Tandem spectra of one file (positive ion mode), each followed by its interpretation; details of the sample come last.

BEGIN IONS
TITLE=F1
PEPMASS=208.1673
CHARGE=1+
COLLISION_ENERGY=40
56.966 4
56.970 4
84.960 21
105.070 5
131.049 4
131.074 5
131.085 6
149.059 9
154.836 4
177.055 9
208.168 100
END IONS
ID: Composition C11H23NNaO+; not identified further. This ion alone may not settle the call. Elutes at 439 s.

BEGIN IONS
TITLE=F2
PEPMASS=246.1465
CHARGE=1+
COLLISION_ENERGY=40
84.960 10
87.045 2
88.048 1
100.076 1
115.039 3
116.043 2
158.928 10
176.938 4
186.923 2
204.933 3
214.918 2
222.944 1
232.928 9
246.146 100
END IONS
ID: Low-mass fragments fit 115.039 C5H7O3+, 87.045 C4H7O2+. Elutes at 439 s.

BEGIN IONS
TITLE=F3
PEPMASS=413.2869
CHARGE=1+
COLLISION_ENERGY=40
55.055 1 C4H7+
67.055 1 C5H7+
72.081 4 C4H10N+
81.070 2 C6H9+
86.097 2 C5H12N+
95.086 1 C7H11+
97.065 1 C6H9O+
189.017 1
300.945 3
300.988 2
301.141 3
378.333 3
395.366 4
413.286 100 C19H37N6O4+ precursor
END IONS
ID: Tentative composition C19H37N6O4+. This spectrum alone may not be enough to confirm it. The spectrum may be mixed. Elutes at 439 s.
Possible structures for C19H36N6O4 [M+H]+ (probability): Leupeptin analogue LVR (or VLR), CC(=O)NC(CC(C)C)C(=O)NC(C(=O)NC(C=O)CCCN=C(N)N)C(C)C, p=13%; not listed, p=87%

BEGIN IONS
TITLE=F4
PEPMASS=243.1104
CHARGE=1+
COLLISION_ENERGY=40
81.070 6 C6H9+
91.054 4 C7H7+
105.070 5 C8H9+
119.085 4 C9H11+
131.086 9 C10H11+
133.101 5 C10H13+
145.101 8 C11H13+ loss of CH3N2NaO2
147.117 4 C11H15+ loss of CHN2NaO2
159.117 7 C12H15+ loss of HN2NaO2
161.132 5
173.133 7
187.149 7
229.075 4
243.110 100 C12H16N2NaO2+ precursor
END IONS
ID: [M+Na]+ of C12H16N2O2; best candidate, uncertain: O=c1cccc2n1CC1CC2CN(CO)C1. This ion alone may not settle the call. Elutes at 439 s.

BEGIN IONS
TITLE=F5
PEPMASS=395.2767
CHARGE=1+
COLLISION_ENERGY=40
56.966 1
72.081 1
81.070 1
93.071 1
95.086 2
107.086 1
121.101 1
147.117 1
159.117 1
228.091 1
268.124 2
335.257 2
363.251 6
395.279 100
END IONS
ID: Losses from the precursor: CH4O to 363.251, C2H4O2 to 335.257. Low-mass fragments fit 159.117 C12H15+, 147.117 C11H15+, 121.101 C9H13+, 107.086 C8H11+, 95.086 C7H11+, 93.071 C7H9+, 81.070 C6H9+, 72.081 C4H10N+. Elutes at 440 s.

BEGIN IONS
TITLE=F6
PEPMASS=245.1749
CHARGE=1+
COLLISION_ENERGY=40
57.071 9 C4H9+
84.960 5
87.045 64 C4H7O2+
91.054 2
115.039 100 C5H7O3+
119.085 4
129.055 6 C6H9O3+
133.049 4
171.102 21 C9H15O3+ loss of C4H10O
213.074 3
216.056 7
216.082 3
216.137 2
231.036 3
END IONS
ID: C13H25O4+; most likely C13H24O4 as [M+H]+. No structure assigned. Class: Fatty Acyls. Elutes at 440 s.

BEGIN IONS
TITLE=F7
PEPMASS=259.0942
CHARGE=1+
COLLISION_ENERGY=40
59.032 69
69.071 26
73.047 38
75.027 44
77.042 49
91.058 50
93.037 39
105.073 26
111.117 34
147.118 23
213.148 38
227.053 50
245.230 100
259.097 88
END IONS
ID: Low-mass fragments fit 147.118 C11H15+, 69.071 C5H9+. The spectrum may be mixed. Elutes at 440 s.

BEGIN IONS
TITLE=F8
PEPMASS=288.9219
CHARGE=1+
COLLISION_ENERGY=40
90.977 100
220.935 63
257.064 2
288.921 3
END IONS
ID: Reads as inorganic or metal-containing ion. Elutes at 440 s.

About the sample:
Organism or sample type: Triticum aestivum
MS platform: Thermo Q Exactive HF-X Orbitrap
Extract: 80% methanol
Material: grain
Method: positive polarity, C18
Strain: Zhoumai 22
Sample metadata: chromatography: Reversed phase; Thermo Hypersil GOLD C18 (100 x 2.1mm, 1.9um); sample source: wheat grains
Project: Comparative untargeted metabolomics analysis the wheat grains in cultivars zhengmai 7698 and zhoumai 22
